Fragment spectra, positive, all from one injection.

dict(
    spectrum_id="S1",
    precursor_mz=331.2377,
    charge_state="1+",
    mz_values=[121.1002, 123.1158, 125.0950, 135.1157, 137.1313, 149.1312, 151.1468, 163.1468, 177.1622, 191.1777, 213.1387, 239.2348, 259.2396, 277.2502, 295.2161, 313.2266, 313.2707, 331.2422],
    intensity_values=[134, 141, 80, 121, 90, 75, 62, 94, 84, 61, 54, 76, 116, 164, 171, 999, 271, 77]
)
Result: Mass differences fit H2O to 313.2266, 2 H2O to 295.2161. Fragments with one fitting formula: 163.1468 C12H19+, 151.1468 C11H19+, 149.1312 C11H17+, 137.1313 C10H17+, 135.1157 C10H15+, 125.0950 C8H13O+, 123.1158 C9H15+, 121.1002 C9H13+. Ranked ion formulas (unconfirmed): C19H36ClO2+, score 0.21. tR 10.4 min.

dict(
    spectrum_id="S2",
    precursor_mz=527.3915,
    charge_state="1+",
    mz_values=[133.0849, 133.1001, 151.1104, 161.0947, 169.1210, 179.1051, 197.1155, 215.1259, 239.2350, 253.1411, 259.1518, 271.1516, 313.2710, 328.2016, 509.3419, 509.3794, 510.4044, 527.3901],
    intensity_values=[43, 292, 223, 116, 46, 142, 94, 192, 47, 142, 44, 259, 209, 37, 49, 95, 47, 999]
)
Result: Mass differences fit H2O to 509.3794. Ranked ion formulas (unconfirmed): C30H55O7+, score 0.87. Top candidate: [M+H]+ of C30H54O7. Assuming C30H55O7+: peaks explained: 509.3794 C30H53O6+, 313.2710 C19H37O3+, 271.1516 C14H23O5+, 259.1518 C13H23O5+, 253.1411 C14H21O4+, 239.2350 C16H31O+, 215.1259 C11H19O4+, 197.1155 C11H17O3+, 179.1051 C11H15O2+, 169.1210 C10H17O2+, 161.0947 C11H13O+, 151.1104 C10H15O+, 133.1001 C10H13+. tR 10.4 min.

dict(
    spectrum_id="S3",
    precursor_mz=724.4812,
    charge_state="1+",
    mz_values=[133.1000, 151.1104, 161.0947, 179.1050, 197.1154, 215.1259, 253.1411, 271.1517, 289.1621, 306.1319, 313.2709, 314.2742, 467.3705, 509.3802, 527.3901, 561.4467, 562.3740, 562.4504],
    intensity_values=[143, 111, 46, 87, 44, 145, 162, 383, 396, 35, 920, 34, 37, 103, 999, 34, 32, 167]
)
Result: A weak lead: MGDG 27:1;O3, C36H66O13, [M+NH4]+. Confidence 0.87. tR 10.4 min.
Peak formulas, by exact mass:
  133.1000 C10H13+
  151.1104 C10H15O+
  161.0947 C11H13O+
  179.1050 C11H15O2+
  197.1154 C11H17O3+
  215.1259 C11H19O4+
  253.1411 C14H21O4+
  271.1517 C14H23O5+
  289.1621 C14H25O6+
  313.2709 C19H37O3+
  527.3901 C30H55O7+

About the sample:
Listed for the study as a whole: Synechococcus, environmental samples
Mass spectrometer: Orbitrap Fusion
Preparation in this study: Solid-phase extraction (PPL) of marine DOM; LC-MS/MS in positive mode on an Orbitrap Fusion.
Material: algal extract
Method: positive mode MS2, Orbitrap Fusion
Data set: DOM Interlab-LCMS 2021 - lab20
Accession: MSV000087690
